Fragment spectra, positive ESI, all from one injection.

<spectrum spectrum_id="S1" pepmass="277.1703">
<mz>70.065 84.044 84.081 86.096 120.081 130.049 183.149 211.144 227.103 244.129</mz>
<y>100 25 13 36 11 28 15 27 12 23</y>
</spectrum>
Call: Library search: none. Tentative formulas, best first: C19H21N2+ (34% of fragment height). By mass alone: 120.081 C8H10N+, 86.096 C5H12N+, 84.081 C5H10N+, 84.044 C4H6NO+, 70.065 C4H8N+. Commonly read as 86.096 (leucine or isoleucine immonium), 84.044 (glutamate or glutamine fragment), 70.065 (proline immonium), though other structures fit. RT 3.8 min.

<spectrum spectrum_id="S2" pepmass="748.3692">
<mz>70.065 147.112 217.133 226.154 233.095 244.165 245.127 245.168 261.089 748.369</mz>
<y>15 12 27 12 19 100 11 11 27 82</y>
<assignment>"C4H8N+" "C6H15N2O2+" "C13H17N2O+" "C11H20N3O2+" "" "C11H22N3O3+" "C14H17N2O2+" "" "" "C35H54N7O9S+ (precursor)"</assignment>
</spectrum>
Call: [M+H]+ of C35H53N7O9S; probably CSCCC(NC(=O)C(N)CCC(=O)O)C(=O)N1CCCC1C(=O)NC(Cc1ccccc1)C(=O)N1CCCC1C(=O)NC(CCCCN)C(=O)O or a near isomer. Class: Polypeptides. RT 4.2 min.
Possible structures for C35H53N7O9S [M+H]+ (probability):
CSCCC(NC(=O)C(N)CCC(=O)O)C(=O)N1CCCC1C(=O)NC(Cc1ccccc1)C(=O)N1CCCC1C(=O)NC(CCCCN)C(=O)O: 77%
something else: 23%

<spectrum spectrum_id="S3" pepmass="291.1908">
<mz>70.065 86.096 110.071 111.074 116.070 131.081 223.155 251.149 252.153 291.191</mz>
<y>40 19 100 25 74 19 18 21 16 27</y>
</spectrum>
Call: Ion formula probably C13H27N2O5+. RT 4.2 min.

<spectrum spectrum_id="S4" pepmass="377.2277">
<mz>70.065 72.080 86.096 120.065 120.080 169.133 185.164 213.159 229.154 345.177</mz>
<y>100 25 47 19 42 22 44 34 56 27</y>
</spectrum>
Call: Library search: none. Tentative formulas, best first: C17H33N2O7+ (92% of fragment height). By mass alone: 169.133 C9H17N2O+, 120.080 C8H10N+, 120.065 C4H10NO3+, 86.096 C5H12N+, 72.080 C4H10N+, 70.065 C4H8N+. Commonly read as 120.080 (phenylalanine immonium), 86.096 (leucine or isoleucine immonium), 70.065 (proline immonium), though other structures fit. RT 4.5 min.

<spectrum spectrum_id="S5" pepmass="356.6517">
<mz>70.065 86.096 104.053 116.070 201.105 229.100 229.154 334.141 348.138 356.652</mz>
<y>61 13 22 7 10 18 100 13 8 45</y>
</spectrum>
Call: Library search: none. No confident formula. By mass alone: 116.070 C5H10NO2+, 86.096 C5H12N+, 70.065 C4H8N+. Commonly read as 70.065 (proline immonium), though other structures fit. RT 3.7 min.

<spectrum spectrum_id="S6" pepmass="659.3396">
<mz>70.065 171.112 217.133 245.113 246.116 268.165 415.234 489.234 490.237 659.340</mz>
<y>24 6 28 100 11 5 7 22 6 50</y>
<assignment>"C4H8N+" "C8H15N2O2+" "C13H17N2O+" "" "" "C13H22N3O3+" "" "" "" "C32H47N6O9+ (precursor)"</assignment>
</spectrum>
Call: [M+H]+ of C32H46N6O9; probably CC(NC(=O)C(N)C(C)C)C(=O)N1CCCC1C(=O)NC(Cc1ccccc1)C(=O)N1CCCC1C(=O)NC(CCC(=O)O)C(=O)O or a near isomer. RT 4.6 min.
Possible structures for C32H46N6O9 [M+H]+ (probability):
CC(NC(=O)C(N)C(C)C)C(=O)N1CCCC1C(=O)NC(Cc1ccccc1)C(=O)N1CCCC1C(=O)NC(CCC(=O)O)C(=O)O: 79%
something else: 21%

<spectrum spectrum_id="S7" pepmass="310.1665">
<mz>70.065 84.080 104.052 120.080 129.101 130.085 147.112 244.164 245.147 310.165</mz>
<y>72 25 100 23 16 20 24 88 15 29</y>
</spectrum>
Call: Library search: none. No confident formula. By mass alone: 120.080 C8H10N+, 84.080 C5H10N+, 70.065 C4H8N+. Commonly read as 120.080 (phenylalanine immonium), 84.080 (lysine or pipecolate immonium), 70.065 (proline immonium), though other structures fit. RT 3.8 min.

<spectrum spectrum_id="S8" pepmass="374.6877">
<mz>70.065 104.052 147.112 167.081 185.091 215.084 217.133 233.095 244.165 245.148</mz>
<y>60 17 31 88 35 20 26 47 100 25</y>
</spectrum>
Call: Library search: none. No confident formula. By mass alone: 70.065 C4H8N+. Commonly read as 70.065 (proline immonium), though other structures fit. RT 4.2 min.

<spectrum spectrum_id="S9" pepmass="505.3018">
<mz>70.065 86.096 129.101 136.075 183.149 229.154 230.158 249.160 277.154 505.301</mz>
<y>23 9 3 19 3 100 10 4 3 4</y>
<assignment>"C4H8N+" "C5H12N+" "" "C8H10NO+" "" "" "" "C14H21N2O2+" "" "C26H41N4O6+ (precursor)"</assignment>
</spectrum>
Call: Tentatively CCC(C)C(NC(=O)C1CCCN1C(=O)C(NC(=O)C(N)Cc1ccc(O)cc1)C(C)CC)C(=O)O or a related isomer (C26H40N4O6, [M+H]+). RT 4.3 min.

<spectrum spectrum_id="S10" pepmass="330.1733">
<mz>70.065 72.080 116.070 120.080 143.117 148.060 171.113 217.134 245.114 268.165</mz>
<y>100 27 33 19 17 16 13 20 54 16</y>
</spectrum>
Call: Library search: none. No confident formula. By mass alone: 120.080 C8H10N+, 116.070 C5H10NO2+, 72.080 C4H10N+, 70.065 C4H8N+. Commonly read as 120.080 (phenylalanine immonium), 70.065 (proline immonium), though other structures fit. RT 4.6 min.

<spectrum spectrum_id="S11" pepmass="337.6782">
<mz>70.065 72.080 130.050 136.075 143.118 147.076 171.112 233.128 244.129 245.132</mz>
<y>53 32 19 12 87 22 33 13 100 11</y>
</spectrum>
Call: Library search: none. No confident formula. By mass alone: 130.050 C5H8NO3+, 72.080 C4H10N+, 70.065 C4H8N+. Commonly read as 70.065 (proline immonium), though other structures fit. RT 3.6 min.

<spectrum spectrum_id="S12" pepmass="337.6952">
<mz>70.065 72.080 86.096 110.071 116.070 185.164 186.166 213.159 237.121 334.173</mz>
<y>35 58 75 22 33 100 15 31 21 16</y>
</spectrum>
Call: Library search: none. No confident formula. By mass alone: 116.070 C5H10NO2+, 86.096 C5H12N+, 72.080 C4H10N+, 70.065 C4H8N+. Commonly read as 86.096 (leucine or isoleucine immonium), 70.065 (proline immonium), though other structures fit. RT 4.3 min.

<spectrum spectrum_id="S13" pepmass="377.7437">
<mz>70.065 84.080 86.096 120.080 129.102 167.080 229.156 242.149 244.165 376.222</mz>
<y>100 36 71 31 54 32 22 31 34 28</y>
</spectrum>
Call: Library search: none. No confident formula. By mass alone: 120.080 C8H10N+, 86.096 C5H12N+, 84.080 C5H10N+, 70.065 C4H8N+. Commonly read as 120.080 (phenylalanine immonium), 86.096 (leucine or isoleucine immonium), 84.080 (lysine or pipecolate immonium), though other structures fit. RT 4.1 min.

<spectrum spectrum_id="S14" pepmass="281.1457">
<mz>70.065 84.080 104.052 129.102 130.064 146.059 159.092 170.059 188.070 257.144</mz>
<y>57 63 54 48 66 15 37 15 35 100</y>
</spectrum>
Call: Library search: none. Tentative formulas, best first: C15H19F2N2O+ (70% of fragment height). By mass alone: 84.080 C5H10N+, 70.065 C4H8N+. Commonly read as 84.080 (lysine or pipecolate immonium), 70.065 (proline immonium), though other structures fit. RT 3.7 min.

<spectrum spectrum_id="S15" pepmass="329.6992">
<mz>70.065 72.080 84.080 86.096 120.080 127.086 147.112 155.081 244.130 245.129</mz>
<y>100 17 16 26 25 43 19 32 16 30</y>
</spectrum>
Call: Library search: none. No confident formula. By mass alone: 120.080 C8H10N+, 86.096 C5H12N+, 84.080 C5H10N+, 72.080 C4H10N+, 70.065 C4H8N+. Commonly read as 120.080 (phenylalanine immonium), 86.096 (leucine or isoleucine immonium), 84.080 (lysine or pipecolate immonium), though other structures fit. RT 4.2 min.

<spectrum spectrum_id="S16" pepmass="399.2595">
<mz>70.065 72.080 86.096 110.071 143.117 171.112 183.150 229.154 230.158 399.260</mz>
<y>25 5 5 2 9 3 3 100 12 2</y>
<assignment>"C4H8N+" "C4H10N+" "C5H12N+" "" "C7H15N2O+" "" "" "" "" "C19H35N4O5+ (precursor)"</assignment>
</spectrum>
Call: Tentatively CCC(C)C(NC(=O)C1CCCN1C(=O)C(NC(=O)C(C)N)C(C)C)C(=O)O or a related isomer (C19H34N4O5, [M+H]+). RT 3.7 min.
Possible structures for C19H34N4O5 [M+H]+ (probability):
CCC(C)C(NC(=O)C1CCCN1C(=O)C(NC(=O)C(C)N)C(C)C)C(=O)O: 36%
CC(C)CC(NC(=O)C1CCCN1C(=O)C(NC(=O)C(C)N)C(C)C)C(=O)O (in silico): 3%
something else: 61%

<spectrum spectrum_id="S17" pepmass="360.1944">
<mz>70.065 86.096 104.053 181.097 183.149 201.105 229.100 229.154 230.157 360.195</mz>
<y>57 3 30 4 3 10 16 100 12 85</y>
<assignment>"C4H8N+" "" "C4H10NS+" "" "" "C9H17N2OS+" "C10H17N2O2S+" "" "" "C16H30N3O4S+ (precursor)"</assignment>
</spectrum>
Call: C16H30N3O4S+; most likely C16H29N3O4S as [M+H]+. No structure assigned. Class: Carboxylic acids and derivatives. RT 3.6 min.
Possible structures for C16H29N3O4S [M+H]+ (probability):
Met-Pro-Leu, CSCCC(N)C(=O)N1CCCC1C(=O)NC(CC(C)C)C(=O)O: 20%
Met-Pro-Ile, CCC(C)C(NC(=O)C1CCCN1C(=O)C(N)CCSC)C(=O)O: 17%
something else: 63%

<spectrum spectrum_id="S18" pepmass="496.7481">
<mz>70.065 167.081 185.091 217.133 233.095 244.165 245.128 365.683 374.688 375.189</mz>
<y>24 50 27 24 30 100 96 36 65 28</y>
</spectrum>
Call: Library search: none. No confident formula. By mass alone: 70.065 C4H8N+. Commonly read as 70.065 (proline immonium), though other structures fit. RT 4.2 min.

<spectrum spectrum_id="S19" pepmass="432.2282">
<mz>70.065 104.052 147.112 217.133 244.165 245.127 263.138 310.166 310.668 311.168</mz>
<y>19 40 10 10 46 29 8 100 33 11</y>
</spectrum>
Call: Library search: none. No confident formula. By mass alone: 147.112 C6H15N2O2+, 70.065 C4H8N+. Commonly read as 70.065 (proline immonium), though other structures fit. RT 3.9 min.

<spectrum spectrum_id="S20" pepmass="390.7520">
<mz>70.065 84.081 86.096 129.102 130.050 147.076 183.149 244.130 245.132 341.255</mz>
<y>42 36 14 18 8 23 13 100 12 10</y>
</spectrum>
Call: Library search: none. No confident formula. By mass alone: 130.050 C5H8NO3+, 86.096 C5H12N+, 84.081 C5H10N+, 70.065 C4H8N+. Commonly read as 84.081 (lysine or pipecolate immonium), 70.065 (proline immonium), though other structures fit. RT 4.0 min.

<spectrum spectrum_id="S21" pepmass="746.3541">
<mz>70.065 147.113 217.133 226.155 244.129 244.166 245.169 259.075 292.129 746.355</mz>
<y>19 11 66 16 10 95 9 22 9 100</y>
<assignment>"C4H8N+" "C6H15N2O2+" "C13H17N2O+" "C11H20N3O2+" "" "C11H22N3O3+" "" "" "" "C35H52N7O9S+ (precursor)"</assignment>
</spectrum>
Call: C35H52N7O9S+; most likely C35H51N7O9S as [M+H]+. No structure assigned. RT 4.0 min.
Possible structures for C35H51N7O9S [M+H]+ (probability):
CS(=O)CCC(NC(=O)C1CCC(=O)N1)C(=O)N1CCCC1C(=O)NC(Cc1ccccc1)C(=O)N1CCCC1C(=O)NC(CCCCN)C(=O)O (in silico): 20%
something else: 80%

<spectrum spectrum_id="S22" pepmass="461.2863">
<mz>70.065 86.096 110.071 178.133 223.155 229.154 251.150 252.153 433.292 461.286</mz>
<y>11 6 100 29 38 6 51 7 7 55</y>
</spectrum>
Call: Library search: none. No confident formula. By mass alone: 86.096 C5H12N+, 70.065 C4H8N+. RT 4.4 min.

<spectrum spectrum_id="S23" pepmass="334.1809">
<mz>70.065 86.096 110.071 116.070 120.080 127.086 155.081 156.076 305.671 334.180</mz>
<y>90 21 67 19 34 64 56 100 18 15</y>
<assignment>"C4H8N+" "C5H12N+" "C5H8N3+" "C5H10NO2+" "C8H10N+" "C6H11N2O+" "C7H11N2O2+" "C6H10N3O2+" "" "C14H28N3O4S+ (precursor)"</assignment>
</spectrum>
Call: Ion formula probably C14H28N3O4S+. The call may need more than this one scan. RT 4.3 min.

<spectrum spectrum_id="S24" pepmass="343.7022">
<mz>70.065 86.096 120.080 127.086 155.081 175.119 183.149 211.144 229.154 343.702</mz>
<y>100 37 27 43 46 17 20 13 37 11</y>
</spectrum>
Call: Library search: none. No confident formula. By mass alone: 120.080 C8H10N+, 86.096 C5H12N+, 70.065 C4H8N+. Commonly read as 120.080 (phenylalanine immonium), 86.096 (leucine or isoleucine immonium), 70.065 (proline immonium), though other structures fit. RT 4.3 min.

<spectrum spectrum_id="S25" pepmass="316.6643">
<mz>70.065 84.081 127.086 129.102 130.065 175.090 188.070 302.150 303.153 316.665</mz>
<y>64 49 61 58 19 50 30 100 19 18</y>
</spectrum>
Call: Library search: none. No confident formula. By mass alone: 84.081 C5H10N+, 70.065 C4H8N+. Commonly read as 84.081 (lysine or pipecolate immonium), 70.065 (proline immonium), though other structures fit. RT 4.0 min.

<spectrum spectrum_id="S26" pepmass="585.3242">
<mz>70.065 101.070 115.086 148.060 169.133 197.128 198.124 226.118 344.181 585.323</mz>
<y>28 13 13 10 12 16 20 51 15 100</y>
<assignment>"C4H8N+" "C4H9N2O+" "C5H11N2O+" "" "C9H17N2O+" "C10H17N2O2+" "C9H16N3O2+" "C10H16N3O3+" "C15H26N3O6+" "C26H45N6O9+ (precursor)"</assignment>
</spectrum>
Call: Tentatively CC(C)CC(NC(=O)C(CCC(N)=O)NC(=O)C1CCCN1C(=O)C(N)C(C)C)C(=O)NC(CCC(=O)O)C(=O)O or a related isomer (C26H44N6O9, [M+H]+). RT 3.7 min.
Possible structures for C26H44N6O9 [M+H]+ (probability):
CC(C)CC(NC(=O)C(CCC(N)=O)NC(=O)C1CCCN1C(=O)C(N)C(C)C)C(=O)NC(CCC(=O)O)C(=O)O: 14%
something else: 86%

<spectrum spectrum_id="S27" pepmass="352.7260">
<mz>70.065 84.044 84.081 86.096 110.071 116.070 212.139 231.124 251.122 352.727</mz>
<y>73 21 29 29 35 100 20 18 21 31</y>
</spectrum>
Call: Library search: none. No confident formula. By mass alone: 116.070 C5H10NO2+, 86.096 C5H12N+, 84.081 C5H10N+, 84.044 C4H6NO+, 70.065 C4H8N+. Commonly read as 86.096 (leucine or isoleucine immonium), 84.081 (lysine or pipecolate immonium), 84.044 (glutamate or glutamine fragment), though other structures fit. RT 3.6 min.

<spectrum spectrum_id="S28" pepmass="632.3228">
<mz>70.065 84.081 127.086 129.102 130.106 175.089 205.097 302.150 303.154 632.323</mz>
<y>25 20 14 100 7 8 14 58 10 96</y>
<assignment>"C4H8N+" "C5H10N+" "C6H11N2O+" "C6H13N2O+" "" "C7H15N2OS+" "C11H13N2O2+" "" "" "C30H46N7O6S+ (precursor)"</assignment>
</spectrum>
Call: Tentatively CSCCC(NC(=O)C(C)N)C(=O)NC(CCCCN)C(=O)N1CCCC1C(=O)NC(Cc1c[nH]c2ccccc12)C(=O)O or a related isomer (C30H45N7O6S, [M+H]+). RT 4.0 min.
Possible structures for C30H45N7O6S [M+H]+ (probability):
CSCCC(NC(=O)C(C)N)C(=O)NC(CCCCN)C(=O)N1CCCC1C(=O)NC(Cc1c[nH]c2ccccc12)C(=O)O: 41%
something else: 59%

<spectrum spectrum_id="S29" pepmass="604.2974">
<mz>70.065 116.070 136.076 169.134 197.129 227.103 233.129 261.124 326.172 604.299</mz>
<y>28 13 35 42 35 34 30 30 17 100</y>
<assignment>"C4H8N+" "C5H10NO2+" "C8H10NO+" "C9H17N2O+" "C10H17N2O2+" "C10H15N2O4+" "C13H17N2O2+" "C14H17N2O3+" "" "C29H42N5O9+ (precursor)"</assignment>
</spectrum>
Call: [M+H]+ of C29H41N5O9; probably beta-casochemotide-1, CC(C)C(NC(=O)C1CCCN1C(=O)C(N)Cc1ccc(O)cc1)C(=O)NC(CCC(=O)O)C(=O)N1CCCC1C(=O)O or a near isomer. RT 4.0 min.
Possible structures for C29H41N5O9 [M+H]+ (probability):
beta-casochemotide-1, CC(C)C(NC(=O)C1CCCN1C(=O)C(N)Cc1ccc(O)cc1)C(=O)NC(CCC(=O)O)C(=O)N1CCCC1C(=O)O: 77%
something else: 23%

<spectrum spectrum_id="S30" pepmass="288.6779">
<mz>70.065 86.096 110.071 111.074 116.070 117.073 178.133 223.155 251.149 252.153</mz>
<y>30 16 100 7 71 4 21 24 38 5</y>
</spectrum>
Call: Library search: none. No confident formula. By mass alone: 86.096 C5H12N+, 70.065 C4H8N+. Commonly read as 86.096 (leucine or isoleucine immonium), 70.065 (proline immonium), though other structures fit. RT 4.4 min.

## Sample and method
Organism or sample type: Burkholderia
MS platform: impact
Preparation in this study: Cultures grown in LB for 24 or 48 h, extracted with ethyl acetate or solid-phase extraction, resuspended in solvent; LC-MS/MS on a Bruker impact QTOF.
Time: 48 h
Extract: solid-phase extraction
Medium: LB
Strain: Burkholderia cenocepacia C5424
Dataset: Burkholderia trimethoprim LB
Keywords: Burkholderia, Trimethoprim
